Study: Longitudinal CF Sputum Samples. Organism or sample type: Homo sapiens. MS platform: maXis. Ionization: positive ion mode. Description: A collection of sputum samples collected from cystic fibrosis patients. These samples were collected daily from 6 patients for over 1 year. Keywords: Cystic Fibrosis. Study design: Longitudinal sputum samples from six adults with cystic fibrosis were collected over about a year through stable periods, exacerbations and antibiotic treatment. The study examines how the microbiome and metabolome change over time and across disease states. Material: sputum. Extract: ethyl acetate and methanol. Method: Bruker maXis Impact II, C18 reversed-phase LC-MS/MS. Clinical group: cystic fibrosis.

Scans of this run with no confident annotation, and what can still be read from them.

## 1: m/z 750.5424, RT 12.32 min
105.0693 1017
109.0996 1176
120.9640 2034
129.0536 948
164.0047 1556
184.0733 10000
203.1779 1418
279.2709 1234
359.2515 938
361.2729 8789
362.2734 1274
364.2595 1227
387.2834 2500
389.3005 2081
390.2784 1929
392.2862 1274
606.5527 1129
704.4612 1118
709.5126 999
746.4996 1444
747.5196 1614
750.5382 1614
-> The ion is C43H77NO7P+.

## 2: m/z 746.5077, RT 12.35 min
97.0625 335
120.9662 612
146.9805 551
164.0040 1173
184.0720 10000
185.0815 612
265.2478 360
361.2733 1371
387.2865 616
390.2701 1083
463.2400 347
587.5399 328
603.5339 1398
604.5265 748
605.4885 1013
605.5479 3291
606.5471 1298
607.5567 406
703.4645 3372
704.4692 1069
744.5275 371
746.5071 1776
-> Ion formula probably C43H73NO7P+. A better scan would help confirm this. (p = 0.63).
Peak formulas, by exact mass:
- 387.2865 C25H39O3+
- 603.5339 C42H69NO+•
- 604.5265 C38H70NO4+
- 605.4885 C41H65O3+
- 703.4645 C41H68O7P+ (C2H5N lost)
- 746.5071 C43H73NO7P+ precursor

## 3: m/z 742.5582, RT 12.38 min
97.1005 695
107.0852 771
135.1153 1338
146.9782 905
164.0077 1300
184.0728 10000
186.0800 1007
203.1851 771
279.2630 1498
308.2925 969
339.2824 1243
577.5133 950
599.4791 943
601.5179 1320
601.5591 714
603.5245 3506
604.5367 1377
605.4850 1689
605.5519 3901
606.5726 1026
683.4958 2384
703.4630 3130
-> Fragments with one fitting formula: 135.1153 C10H15+, 107.0852 C8H11+, 97.1005 C7H13+.

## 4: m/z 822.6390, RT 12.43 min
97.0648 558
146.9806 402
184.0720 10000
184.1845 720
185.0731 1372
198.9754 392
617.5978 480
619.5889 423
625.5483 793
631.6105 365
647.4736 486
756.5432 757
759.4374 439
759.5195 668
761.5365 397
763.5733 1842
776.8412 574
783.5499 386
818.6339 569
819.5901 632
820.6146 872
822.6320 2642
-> Likely the lipid PC O-40:5 (C48H88NO7P, [M+H]+). A better scan would help confirm this. (p = 0.81).
Peak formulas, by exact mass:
- 97.0648 C6H9O+
- 625.5483 C42H73O3+
- 647.4736 C39H68O5P+
- 822.6320 C48H89NO7P+ precursor

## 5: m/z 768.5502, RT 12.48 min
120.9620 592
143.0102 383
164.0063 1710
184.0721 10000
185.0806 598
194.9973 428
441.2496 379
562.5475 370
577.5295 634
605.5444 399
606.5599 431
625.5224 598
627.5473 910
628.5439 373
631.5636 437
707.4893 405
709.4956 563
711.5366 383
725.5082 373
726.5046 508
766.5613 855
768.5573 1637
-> Ion formula probably C43H79NO8P+.
Peak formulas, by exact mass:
- 185.0806 C9H13O4+
- 606.5599 C42H72NO+
- 631.5636 C41H75O4+
- 726.5046 C40H73NO8P+ (C3H6 lost)
- 768.5573 C43H79NO8P+ precursor

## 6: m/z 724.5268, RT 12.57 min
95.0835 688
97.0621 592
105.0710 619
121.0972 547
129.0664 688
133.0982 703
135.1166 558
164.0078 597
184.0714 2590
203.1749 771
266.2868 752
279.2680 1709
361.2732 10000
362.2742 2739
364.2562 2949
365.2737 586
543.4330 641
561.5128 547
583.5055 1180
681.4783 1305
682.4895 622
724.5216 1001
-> The ion is C41H75NO7P+. A better scan would help confirm this. (p = 0.98).
Peak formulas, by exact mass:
- 135.1166 C10H15+
- 583.5055 C39H67O3+
- 681.4783 C39H70O7P+ (C2H5N lost)
- 724.5216 C41H75NO7P+ precursor

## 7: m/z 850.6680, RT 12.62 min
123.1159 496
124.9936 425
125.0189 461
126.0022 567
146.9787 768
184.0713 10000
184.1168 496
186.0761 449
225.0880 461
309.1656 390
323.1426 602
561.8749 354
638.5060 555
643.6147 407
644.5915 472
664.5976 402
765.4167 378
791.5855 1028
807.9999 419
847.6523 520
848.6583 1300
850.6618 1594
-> Likely the lipid PC O-42:5 (C50H92NO7P, [M+H]+). (p = 0.77).
Peak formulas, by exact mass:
- 123.1159 C9H15+
- 225.0880 C8H18O5P+
- 638.5060 C34H73NO7P+
- 643.6147 C47H79+
- 644.5915 C42H78NO3+

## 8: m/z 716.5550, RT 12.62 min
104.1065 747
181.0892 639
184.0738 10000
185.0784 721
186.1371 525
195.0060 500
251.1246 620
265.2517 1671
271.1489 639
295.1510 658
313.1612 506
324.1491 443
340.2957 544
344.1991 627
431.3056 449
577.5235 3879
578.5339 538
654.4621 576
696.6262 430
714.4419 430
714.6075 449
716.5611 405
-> Ion formula probably C40H79NO7P+. (p = 0.75).
Peak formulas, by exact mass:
- 104.1065 C5H14NO+
- 265.2517 C18H33O+
- 716.5611 C40H79NO7P+ precursor

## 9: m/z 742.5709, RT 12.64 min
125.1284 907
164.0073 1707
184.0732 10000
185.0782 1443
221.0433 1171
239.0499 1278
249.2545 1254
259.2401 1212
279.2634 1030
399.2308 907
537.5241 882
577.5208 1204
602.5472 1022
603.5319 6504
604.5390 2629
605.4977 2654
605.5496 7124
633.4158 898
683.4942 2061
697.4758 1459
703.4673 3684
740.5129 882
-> Ion formula probably C42H81NO7P+. A better scan would help confirm this.

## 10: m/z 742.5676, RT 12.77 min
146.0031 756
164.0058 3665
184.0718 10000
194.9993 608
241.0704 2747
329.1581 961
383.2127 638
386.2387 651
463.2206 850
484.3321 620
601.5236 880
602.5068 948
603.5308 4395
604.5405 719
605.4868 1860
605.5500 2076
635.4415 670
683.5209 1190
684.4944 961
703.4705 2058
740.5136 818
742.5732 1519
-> Ion formula probably C40H82NNaO7P+. Another ion of the same compound would help confirm this. (p = 0.69).
Peak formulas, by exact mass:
- 386.2387 C18H38NNaO4P+
- 604.5405 C35H75NO4P+
- 742.5732 C40H82NNaO7P+ precursor

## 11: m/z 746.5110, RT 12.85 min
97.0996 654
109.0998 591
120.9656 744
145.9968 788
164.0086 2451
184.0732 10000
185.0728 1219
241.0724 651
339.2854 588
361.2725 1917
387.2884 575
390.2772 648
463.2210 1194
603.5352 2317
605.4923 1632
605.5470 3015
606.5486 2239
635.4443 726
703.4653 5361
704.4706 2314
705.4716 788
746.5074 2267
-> Ion formula probably C43H73NO7P+. A better scan would help confirm this.

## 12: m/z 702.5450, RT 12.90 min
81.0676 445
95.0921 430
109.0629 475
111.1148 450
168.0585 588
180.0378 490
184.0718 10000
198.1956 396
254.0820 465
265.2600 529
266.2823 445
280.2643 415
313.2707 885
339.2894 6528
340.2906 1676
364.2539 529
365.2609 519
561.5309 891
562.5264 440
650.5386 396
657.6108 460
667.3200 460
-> The ion is C39H77NO7P+. A better scan would help confirm this. (p = 0.93).
Peak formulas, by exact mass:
- 266.2823 C18H36N+
- 313.2707 C19H37O3+
- 339.2894 C24H37N+•
- 561.5309 C34H74O3P+
- 562.5264 C33H73NO3P+

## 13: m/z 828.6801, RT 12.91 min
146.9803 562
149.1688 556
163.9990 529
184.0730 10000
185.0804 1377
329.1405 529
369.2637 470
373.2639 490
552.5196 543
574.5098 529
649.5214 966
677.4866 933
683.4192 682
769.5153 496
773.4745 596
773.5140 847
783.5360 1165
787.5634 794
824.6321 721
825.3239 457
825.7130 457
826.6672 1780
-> A weak lead: PC O-40:2, C48H94NO7P, [M+H]+. A better scan would help confirm this. (p = 0.69).
Peak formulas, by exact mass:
- 185.0804 C9H13O4+

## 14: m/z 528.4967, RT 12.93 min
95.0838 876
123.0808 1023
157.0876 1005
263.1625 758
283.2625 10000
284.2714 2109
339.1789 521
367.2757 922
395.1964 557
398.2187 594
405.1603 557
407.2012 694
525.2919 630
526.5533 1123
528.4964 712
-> Ion formula probably C32H66NO4+. (p = 0.60).
Peak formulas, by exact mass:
- 283.2625 C18H35O2+
- 528.4964 C32H66NO4+ precursor

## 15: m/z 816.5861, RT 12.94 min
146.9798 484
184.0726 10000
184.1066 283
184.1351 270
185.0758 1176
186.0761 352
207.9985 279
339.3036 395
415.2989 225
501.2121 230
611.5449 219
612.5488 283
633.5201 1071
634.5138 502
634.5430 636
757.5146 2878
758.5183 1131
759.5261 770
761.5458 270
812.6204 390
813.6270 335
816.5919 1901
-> Ion formula probably C46H84NNaO7P+. (p = 0.66).
Peak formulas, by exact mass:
- 759.5261 C43H77NaO7P+ (C3H7N lost)
- 816.5919 C46H84NNaO7P+ precursor

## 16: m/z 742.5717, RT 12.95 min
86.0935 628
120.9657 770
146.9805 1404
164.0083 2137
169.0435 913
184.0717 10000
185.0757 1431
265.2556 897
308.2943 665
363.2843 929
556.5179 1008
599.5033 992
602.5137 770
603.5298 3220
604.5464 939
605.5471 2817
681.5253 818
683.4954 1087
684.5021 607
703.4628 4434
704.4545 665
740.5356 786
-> C42H81NO7P+; most likely C42H80NO7P as [M+H]+. No structure assigned. (p = 0.88).
Peak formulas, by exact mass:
- 603.5298 C39H71O4+
- 605.5471 C39H73O4+
- 683.4954 C39H72O7P+ (C3H9N lost)

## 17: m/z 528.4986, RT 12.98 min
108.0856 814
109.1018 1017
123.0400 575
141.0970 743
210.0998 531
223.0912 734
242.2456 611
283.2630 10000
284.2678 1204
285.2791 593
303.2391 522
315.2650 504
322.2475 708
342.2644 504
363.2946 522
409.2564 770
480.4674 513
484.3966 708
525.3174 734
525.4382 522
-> Ion formula probably C32H66NO4+. A better scan would help confirm this.

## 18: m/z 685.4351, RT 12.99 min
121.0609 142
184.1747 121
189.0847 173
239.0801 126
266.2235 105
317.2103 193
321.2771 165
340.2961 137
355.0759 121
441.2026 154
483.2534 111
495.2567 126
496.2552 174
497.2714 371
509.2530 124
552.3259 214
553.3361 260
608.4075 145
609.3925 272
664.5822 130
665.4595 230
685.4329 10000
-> Ion formula probably C42H63NaO4P+. Another ion of the same compound would help confirm this.

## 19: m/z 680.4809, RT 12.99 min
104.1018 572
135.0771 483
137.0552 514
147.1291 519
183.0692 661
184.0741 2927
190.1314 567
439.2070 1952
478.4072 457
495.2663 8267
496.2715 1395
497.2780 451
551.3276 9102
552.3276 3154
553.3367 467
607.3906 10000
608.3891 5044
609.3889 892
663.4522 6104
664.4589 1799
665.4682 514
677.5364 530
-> Ion formula probably C42H67NO4P+. A better scan would help confirm this.

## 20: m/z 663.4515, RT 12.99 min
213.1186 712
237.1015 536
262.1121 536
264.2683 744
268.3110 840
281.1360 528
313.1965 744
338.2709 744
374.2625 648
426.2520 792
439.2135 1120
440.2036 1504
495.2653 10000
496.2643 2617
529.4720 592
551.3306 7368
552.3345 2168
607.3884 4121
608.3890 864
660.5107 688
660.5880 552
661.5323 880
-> The ion is C42H64O4P+. A better scan would help confirm this.

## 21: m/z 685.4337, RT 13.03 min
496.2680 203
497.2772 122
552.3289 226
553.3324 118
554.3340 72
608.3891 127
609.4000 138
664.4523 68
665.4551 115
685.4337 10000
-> Likely Tris(2,4-di-tert-butylphenyl)phosphate, CC(C)(C)c1ccc(OP(=O)(Oc2ccc(C(C)(C)C)cc2C(C)(C)C)Oc2ccc(C(C)(C)C)cc2C(C)(C)C)c(C(C)(C)C)c1 (C42H63O4P, [M+Na]+). Another ion of the same compound would help confirm this. (p = 0.75).
Peak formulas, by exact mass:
- 552.3289 C32H50NaO4P+•
- 685.4337 C42H63NaO4P+ precursor

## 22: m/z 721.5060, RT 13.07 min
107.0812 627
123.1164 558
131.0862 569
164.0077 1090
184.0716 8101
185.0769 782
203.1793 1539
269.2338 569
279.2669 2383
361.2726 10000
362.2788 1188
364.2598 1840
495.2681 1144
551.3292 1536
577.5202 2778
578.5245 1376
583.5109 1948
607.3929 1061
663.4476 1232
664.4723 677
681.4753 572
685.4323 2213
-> Ion formula probably C44H70N2O4P+. Another ion of the same compound would help confirm this.
